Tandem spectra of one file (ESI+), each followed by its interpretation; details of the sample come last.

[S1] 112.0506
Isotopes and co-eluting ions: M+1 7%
(40.0184 97) [C2H2N+ loss of C2H4N2O]; (43.0176 100) [C2H3O+ loss of C2H3N3]; (43.0289 81); (44.0131 66) [CH2NO+ loss of C3H4N2]; (44.9787 42); (55.9346 78); (69.0439 47) [C3H5N2+ loss of HNCO]
ID: [M+H]+ of C4H5N3O; best candidate, uncertain: Cytosine, N=c1ccnc(O)[nH]1. This scan alone may not settle the call. Elutes at 3.5 min. Collision energy 20.
Ranked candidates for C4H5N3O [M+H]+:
0.55 Cytosine, N=c1ccnc(O)[nH]1
0.45 other

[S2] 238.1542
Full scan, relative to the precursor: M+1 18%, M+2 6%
(42.0346 12) [C2H4N+]; (45.0335 46) [C2H5O+]; (45.0436 16); (53.0378 16) [C4H5+]; (56.0502 20) [C3H6N+]; (59.0122 22) [C2H3O2+]; (61.0406 15); (65.0370 13); (67.0410 16); (67.0545 16) [C5H7+]; (71.0877 21); (73.0267 28); (108.0687 22) [C6H8N2+•]; (109.0244 13); (109.0824 26); (110.0772 18); (119.0490 15) [C8H7O+]; (121.0507 17) [C7H7NO+•]; (122.0361 15) [C7H6O2+•]; (127.0618 13); (128.0448 24) [C4H6N3O2+]; (130.0395 22) [C7H4N3+]; (147.0511 13); (149.0817 12); (165.0658 19) [C8H9N2O2+ loss of C4H11N]; (178.0724 23) [C9H10N2O2+•]; (179.0333 12); (179.0810 18) [C9H11N2O2+ loss of C3H9N]; (180.0895 17) [C9H12N2O2+•]; (185.0500 14); (186.0935 15); (192.0847 21); (193.1325 100) [C11H17N2O+ loss of CH3NO]; (194.1353 18); (221.0860 13); (238.1504 18)
ID: Ion formula probably C12H20N3O2+. This scan alone may not settle the call. Elutes at 3.5 min. Collision energy 20.

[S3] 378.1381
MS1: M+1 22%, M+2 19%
(43.0188 24); (53.0378 33) [C4H5+]; (57.0334 21) [C3H5O+]; (79.0540 47) [C6H7+]; (85.0290 26) [C4H5O2+]; (108.0524 23); (111.0066 14) [C5H3O3+]; (113.0278 17); (124.9315 27); (135.0433 47) [C8H7O2+]; (139.9535 23); (142.0197 19); (154.0705 16) [C4H12NO5+]; (167.0694 100) [C9H11O3+]; (168.0753 16); (171.0791 25) [C12H11O+]; (171.0931 18); (185.0654 21) [C5H13O7+]; (202.1196 18); (204.0338 30) [C3H10NO9+]; (215.1184 38); (259.0919 20); (261.9790 12); (265.0968 5); (269.3154 5); (290.0770 20) [C15H14O6+•]; (296.1296 22); (297.0414 5); (319.9818 16); (359.9471 5); (375.0966 17)
ID: Ion formula probably C15H24NO10+. This scan alone may not settle the call. Elutes at 3.6 min. Collision energy 20.

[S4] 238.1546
(41.0379 8) [C3H5+]; (42.0339 6) [C2H4N+]; (43.0173 23) [C2H3O+]; (45.0338 33) [C2H5O+]; (56.0498 15) [C3H6N+]; (57.0377 7); (61.0099 7); (67.0543 10) [C5H7+]; (69.0732 12); (86.0964 6) [C5H12N+]; (92.0509 10); (108.0649 10); (114.0388 9); (121.0763 17) [C7H9N2+]; (122.0766 10); (123.0405 5); (124.0495 8) [C5H6N3O+]; (139.0861 10) [C7H11N2O+ loss of C5H9NO]; (147.0627 15); (148.0936 8); (152.0576 6); (165.0619 10); (167.0670 7); (176.0548 11); (177.0589 6); (178.0394 7); (178.0726 8); (179.0358 2); (192.0951 10); (193.1334 100) [C11H17N2O+ loss of CH3NO]; (194.1003 2); (194.1290 7); (196.0831 5); (220.0796 6); (221.0587 6); (238.1542 29) [C12H20N3O2+ (precursor)]
ID: Ion formula probably C12H20N3O2+. This scan alone may not settle the call. Elutes at 3.6 min. Collision energy 20.

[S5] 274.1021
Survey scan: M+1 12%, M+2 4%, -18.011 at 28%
(41.0382 9) [C3H5+]; (43.0180 33) [C2H3O+]; (43.0544 15) [C3H7+]; (44.0125 12) [CH2NO+]; (44.0193 6); (45.0348 10); (53.0393 6) [C4H5+]; (54.0339 5) [C3H4N+]; (55.0564 5); (55.9383 6); (56.9620 8); (70.0650 58) [C4H8N+]; (71.0493 6) [C4H7O+]; (72.0431 6); (73.0281 7) [C3H5O2+]; (83.0670 8); (84.0448 6) [C4H6NO+]; (84.0771 8); (108.0432 12) [C6H6NO+]; (121.9514 6); (123.0548 11) [C6H7N2O+]; (125.0709 50) [C6H9N2O+]; (134.0434 7) [C4H8NO4+]; (141.0642 10); (141.0735 5); (159.0770 11); (168.0803 9); (183.0759 16) [C8H11N2O3+ loss of C2H5NO3]; (184.1080 11) [C8H14N3O2+ loss of C2H2O4]; (197.0743 5); (210.0869 5) [C9H12N3O3+ loss of CH2O2 + H2O]; (211.0698 5) [C9H11N2O4+ loss of CH5NO2]; (228.0971 10) [C9H14N3O4+ loss of CH2O2]; (230.0988 7); (256.0891 14); (274.1035 100) [C10H16N3O6+ (precursor)]
ID: Ion formula probably C10H16N3O6+. Elutes at 3.5 min. Collision energy 20.

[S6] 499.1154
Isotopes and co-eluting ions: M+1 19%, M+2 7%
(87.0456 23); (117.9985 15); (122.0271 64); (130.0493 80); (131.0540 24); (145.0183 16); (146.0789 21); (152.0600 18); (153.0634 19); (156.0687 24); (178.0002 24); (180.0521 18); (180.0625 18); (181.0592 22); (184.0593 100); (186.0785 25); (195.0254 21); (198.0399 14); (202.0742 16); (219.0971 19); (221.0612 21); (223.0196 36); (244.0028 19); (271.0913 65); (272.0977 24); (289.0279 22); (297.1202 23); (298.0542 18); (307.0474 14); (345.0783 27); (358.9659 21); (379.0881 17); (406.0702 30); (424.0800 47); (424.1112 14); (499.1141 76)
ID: Small ions: 130.0493 C5H8NO3+. No formula scored well. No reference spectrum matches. Elutes at 3.5 min. Collision energy 20.

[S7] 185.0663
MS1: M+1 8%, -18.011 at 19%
(43.0382 35); (45.0448 55); (45.0524 48); (55.0300 31); (55.9345 32); (58.0286 36) [C2H4NO+]; (58.0655 63) [C3H8N+]; (67.0541 25); (70.0391 33); (72.0568 33); (83.0492 35); (112.0203 27); (122.0586 38) [C5H6N4+•]; (129.0762 21) [C4H9N4O+ loss of C2O2]; (130.0372 39); (157.0729 100); (167.0548 28) [C6H7N4O2+ loss of H2O]
ID: C6H9N4O3+; most likely C6H8N4O3 as [M+H]+. No structure assigned. This scan alone may not settle the call. Elutes at 3.6 min. Collision energy 20.

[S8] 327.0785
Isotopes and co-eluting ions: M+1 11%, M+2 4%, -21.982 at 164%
(41.0380 40) [C3H5+]; (45.0332 64) [C2H5O+]; (57.0702 100) [C4H9+]; (136.0746 87) [C8H10NO+]; (154.9068 19); (191.9625 19); (228.9750 19); (255.1132 74); (262.0677 49); (280.7999 19)
ID: Ion formula probably C11H16N2NaO8+. Another ion of the same compound would help confirm this. Elutes at 3.6 min. Collision energy 20.

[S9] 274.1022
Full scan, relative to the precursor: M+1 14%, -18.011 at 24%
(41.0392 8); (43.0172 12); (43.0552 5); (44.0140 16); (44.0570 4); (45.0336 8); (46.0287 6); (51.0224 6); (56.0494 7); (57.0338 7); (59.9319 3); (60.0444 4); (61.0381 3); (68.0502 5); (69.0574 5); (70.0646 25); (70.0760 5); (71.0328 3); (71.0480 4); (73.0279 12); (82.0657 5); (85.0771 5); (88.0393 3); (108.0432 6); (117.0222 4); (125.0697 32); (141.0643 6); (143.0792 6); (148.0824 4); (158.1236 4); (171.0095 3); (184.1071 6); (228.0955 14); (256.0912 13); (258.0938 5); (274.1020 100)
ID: Precursor loses H2O to 256.0912. Small ions: 88.0393 C3H6NO2+, 73.0279 C3H5O2+, 70.0646 C4H8N+, 60.0444 C2H6NO+, 57.0338 C3H5O+, 56.0494 C3H6N+, 51.0224 C4H3+, 45.0336 C2H5O+, 43.0172 C2H3O+. No formula scored well. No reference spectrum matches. Elutes at 3.6 min. Collision energy 20.

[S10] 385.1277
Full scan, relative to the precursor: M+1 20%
(43.0539 17) [C3H7+]; (61.0090 6); (61.0398 14); (67.0530 10); (97.0283 15) [C5H5O2+]; (110.9950 16) [C4HNO3+•]; (129.8457 2); (130.0844 10); (134.0268 42) [C4H8NO2S+]; (134.0448 13); (135.0311 9); (136.0612 100) [C5H6N5+]; (137.0646 10); (139.9815 8); (159.0263 19); (168.2090 2); (192.1022 8); (202.1078 21) [C10H12N5+]; (205.0462 6) [C7H5N6O2+]; (208.0631 8) [C7H14NO4S+]; (234.9881 11); (246.0393 11); (248.0058 6); (264.0536 9) [C10H10N5O2S+]; (267.9841 5); (280.0758 11); (284.0357 13) [C13H8N4O2S+•]; (293.3580 2); (304.0745 11); (324.1590 13)
ID: [M+H]+ of C14H20N6O5S; best candidate, uncertain: S-adenosylhomocysteine, Nc1ncnc2c1ncn2C1OC(CSCCC(N)C(=O)O)C(O)C1O. Class: 5'-deoxyribonucleosides. Elutes at 3.6 min. Collision energy 20.
Ranked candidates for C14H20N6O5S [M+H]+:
0.62 S-adenosylhomocysteine, Nc1ncnc2c1ncn2C1OC(CSCCC(N)C(=O)O)C(O)C1O
0.04 NC(CCS)C(=O)Nc1ncnc2c1ncn2C1OC(CO)C(O)C1O
0.34 other

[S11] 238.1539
(42.0335 14) [C2H4N+]; (45.0334 69) [C2H5O+]; (45.0417 16); (46.9950 13); (56.0490 47) [C3H6N+]; (58.0357 13); (74.0248 22); (74.0703 20); (85.0319 18); (86.0966 14) [C5H12N+]; (107.0353 11) [C6H5NO+•]; (108.0685 11) [C6H8N2+•]; (108.9494 10); (109.0758 9) [C6H9N2+]; (110.0584 22); (110.0707 17) [C5H8N3+]; (119.0527 25); (120.0804 17) [C8H10N+]; (122.0812 8); (132.0419 14); (135.0910 8) [C8H11N2+]; (148.0384 9); (149.0423 7); (151.9750 18); (174.1042 15); (177.0593 14); (178.0713 12); (179.0352 15); (192.1017 16) [C11H14NO2+ loss of CH6N2]; (193.1331 100) [C11H17N2O+ loss of CH3NO]; (194.0671 18); (194.1368 10); (196.0802 11); (220.0847 12); (220.1103 14); (238.1541 20) [C12H20N3O2+ (precursor)]
ID: Ion formula probably C12H20N3O2+. Elutes at 3.6 min. Collision energy 20.

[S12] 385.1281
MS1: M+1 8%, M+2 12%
(55.0193 22); (70.0641 19) [C4H8N+]; (73.0311 28); (88.0207 15) [C3H6NS+]; (105.0026 11); (120.0439 15) [C7H6NO+]; (133.9467 3); (134.0284 48); (136.0619 100) [C5H6N5+]; (148.0382 12) [C8H6NO2+]; (164.0339 17) [C8H6NO3+]; (165.9256 3); (166.0716 19) [C6H8N5O+]; (173.0297 13) [C4H5N4O4+]; (202.1068 26) [C9H16NO4+]; (211.1052 15) [C8H13N5O2+•]; (213.1012 11); (225.9742 10); (234.7956 3); (250.0718 30) [C13H8N5O+]; (289.1248 8) [C9H17N6O5+ loss of C5H4S]; (297.9088 3); (297.9951 19); (324.1952 13); (385.1258 11) [C14H21N6O5S+ (precursor)]
ID: [M+H]+ of C14H20N6O5S; best candidate, uncertain: S-adenosylhomocysteine, Nc1ncnc2c1ncn2C1OC(CSCCC(N)C(=O)O)C(O)C1O. Class: 5'-deoxyribonucleosides. Elutes at 3.6 min. Collision energy 20.
Ranked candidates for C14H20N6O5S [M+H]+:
0.54 S-adenosylhomocysteine, Nc1ncnc2c1ncn2C1OC(CSCCC(N)C(=O)O)C(O)C1O
0.46 other

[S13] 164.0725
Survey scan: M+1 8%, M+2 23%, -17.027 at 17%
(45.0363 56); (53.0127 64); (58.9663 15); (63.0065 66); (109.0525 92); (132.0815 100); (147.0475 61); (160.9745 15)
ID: Ion formula probably C6H14NO2S+. This scan alone may not settle the call. Some main peaks are unassigned, so the spectrum may be mixed. Elutes at 3.6 min. Collision energy 20.

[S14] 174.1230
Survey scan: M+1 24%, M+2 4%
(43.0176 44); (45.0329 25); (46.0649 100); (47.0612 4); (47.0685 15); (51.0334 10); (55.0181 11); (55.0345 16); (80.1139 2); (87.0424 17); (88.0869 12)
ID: Small ions: 88.0869 C3H10N3+, 55.0181 C3H3O+, 46.0649 C2H8N+, 45.0329 C2H5O+, 43.0176 C2H3O+. No formula scored well. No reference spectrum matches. Elutes at 3.6 min. Collision energy 20.

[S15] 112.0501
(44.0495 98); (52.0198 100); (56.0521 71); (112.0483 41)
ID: Ion formula C4H6N3O+; adduct and structure open. This scan alone may not settle the call. Some main peaks are unassigned, so the spectrum may be mixed. Elutes at 3.6 min. Collision energy 20.

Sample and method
Organism: Homo sapiens
Instrument: Bruker TIMS tof MS
Material: urine
Extract: FASP residue (concentrate)
This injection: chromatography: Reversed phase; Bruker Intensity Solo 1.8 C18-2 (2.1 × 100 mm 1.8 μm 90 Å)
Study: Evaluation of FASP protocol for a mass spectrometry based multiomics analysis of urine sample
